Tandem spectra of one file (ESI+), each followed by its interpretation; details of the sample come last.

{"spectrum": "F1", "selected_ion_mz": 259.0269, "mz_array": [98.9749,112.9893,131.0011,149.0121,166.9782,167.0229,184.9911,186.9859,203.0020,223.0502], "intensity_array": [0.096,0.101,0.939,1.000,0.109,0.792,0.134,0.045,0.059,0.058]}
Reads as metal adduct ion. Confidence 0.82. It comes off at 398 s.

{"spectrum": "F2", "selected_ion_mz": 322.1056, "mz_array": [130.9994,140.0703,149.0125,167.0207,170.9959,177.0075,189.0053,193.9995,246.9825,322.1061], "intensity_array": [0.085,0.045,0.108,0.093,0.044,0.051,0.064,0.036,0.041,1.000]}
Composition C17H17NNaO4+; not identified further. Another ion of the same compound would help confirm this. It comes off at 308 s.

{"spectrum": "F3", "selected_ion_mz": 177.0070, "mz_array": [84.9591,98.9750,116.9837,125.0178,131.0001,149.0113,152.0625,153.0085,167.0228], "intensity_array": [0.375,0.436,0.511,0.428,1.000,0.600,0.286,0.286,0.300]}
Likely calcium adduct ion: CaC4H9O5+. Confidence 0.78. It comes off at 275 s.

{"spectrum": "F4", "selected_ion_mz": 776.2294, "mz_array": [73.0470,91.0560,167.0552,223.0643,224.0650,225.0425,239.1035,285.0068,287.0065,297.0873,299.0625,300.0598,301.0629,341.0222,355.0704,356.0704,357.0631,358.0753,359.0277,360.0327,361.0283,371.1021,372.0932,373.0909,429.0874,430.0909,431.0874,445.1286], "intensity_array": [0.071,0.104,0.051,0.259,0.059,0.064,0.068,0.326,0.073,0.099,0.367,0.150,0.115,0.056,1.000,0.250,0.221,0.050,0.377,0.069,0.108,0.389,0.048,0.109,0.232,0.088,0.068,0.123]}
Reads as siloxane background ion. Confidence 0.95. It comes off at 605 s.

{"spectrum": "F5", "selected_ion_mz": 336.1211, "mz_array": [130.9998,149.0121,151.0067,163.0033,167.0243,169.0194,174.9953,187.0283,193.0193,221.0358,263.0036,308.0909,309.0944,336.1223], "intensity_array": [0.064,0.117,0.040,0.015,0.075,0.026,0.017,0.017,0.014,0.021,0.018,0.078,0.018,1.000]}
Composition C18H19NNaO4+; not identified further. Another ion of the same compound would help confirm this. It comes off at 333 s.

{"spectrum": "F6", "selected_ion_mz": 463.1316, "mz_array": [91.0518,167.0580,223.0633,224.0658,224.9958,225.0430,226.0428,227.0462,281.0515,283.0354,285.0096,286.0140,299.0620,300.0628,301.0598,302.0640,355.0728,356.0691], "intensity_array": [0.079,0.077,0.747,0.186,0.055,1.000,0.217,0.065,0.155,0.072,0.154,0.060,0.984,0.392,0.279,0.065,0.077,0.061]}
Formula: undetermined. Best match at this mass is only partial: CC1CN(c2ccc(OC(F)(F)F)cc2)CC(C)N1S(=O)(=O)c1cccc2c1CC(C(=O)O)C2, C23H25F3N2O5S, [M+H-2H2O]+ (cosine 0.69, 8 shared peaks). It comes off at 470 s.

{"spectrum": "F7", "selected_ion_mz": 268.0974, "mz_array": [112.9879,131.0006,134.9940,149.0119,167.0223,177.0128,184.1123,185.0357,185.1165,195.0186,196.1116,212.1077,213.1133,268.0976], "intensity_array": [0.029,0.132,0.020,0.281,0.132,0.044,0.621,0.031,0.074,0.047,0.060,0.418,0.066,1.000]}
Ion formula probably C16H14NO3+. Confidence 0.76. It comes off at 310 s.
Assigned peaks: 184.1123 C13H14N+ (loss of C3O3); 196.1116 C14H14N+ (loss of C2O3); 212.1077 C14H14NO+ (loss of C2O2); 268.0976 C16H14NO3+ precursor
Candidates for C16H15NO4 [M+H-H2O]+, with the chance of each: Coumarin 343, O=C(O)c1cc2cc3c4c(c2oc1=O)CCCN4CCC3, p=30%; none of these, p=70%

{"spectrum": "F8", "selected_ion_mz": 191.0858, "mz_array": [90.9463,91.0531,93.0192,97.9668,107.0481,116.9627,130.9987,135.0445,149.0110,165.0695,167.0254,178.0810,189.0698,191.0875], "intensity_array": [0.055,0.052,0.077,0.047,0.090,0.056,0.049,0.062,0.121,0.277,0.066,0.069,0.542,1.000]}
Candidate ion formulas, none certain: C15H11+, score 0.75. Under C15H11+: assigned ions: 165.0695 C13H9+, 91.0531 C7H7+. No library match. It comes off at 276 s.

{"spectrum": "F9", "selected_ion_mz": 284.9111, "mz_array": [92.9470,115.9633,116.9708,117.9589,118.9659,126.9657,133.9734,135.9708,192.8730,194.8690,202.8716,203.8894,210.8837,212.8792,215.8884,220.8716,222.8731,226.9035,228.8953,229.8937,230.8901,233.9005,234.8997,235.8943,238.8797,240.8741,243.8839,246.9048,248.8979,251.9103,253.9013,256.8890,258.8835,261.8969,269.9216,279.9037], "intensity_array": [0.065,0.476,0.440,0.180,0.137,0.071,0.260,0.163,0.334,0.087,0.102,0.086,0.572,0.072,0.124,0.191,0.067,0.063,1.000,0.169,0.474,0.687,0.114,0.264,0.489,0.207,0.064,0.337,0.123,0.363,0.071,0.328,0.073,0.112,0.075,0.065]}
Reads as inorganic or metal-containing ion. Confidence 0.80. It comes off at 639 s.

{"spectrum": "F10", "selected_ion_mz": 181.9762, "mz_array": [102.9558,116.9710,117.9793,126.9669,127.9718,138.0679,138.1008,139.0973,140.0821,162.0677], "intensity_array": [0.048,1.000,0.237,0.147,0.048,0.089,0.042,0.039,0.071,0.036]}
Reads as inorganic or metal-containing ion. Confidence 0.80. It comes off at 633 s.

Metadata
Sample origin: Malus domestica
Instrument: maXis
Method: maXis Impact HD, C18, positive
Extract: ethanol-water (9:1)
Run type: standard
Material: apple cider
Tags: apple cider
Repository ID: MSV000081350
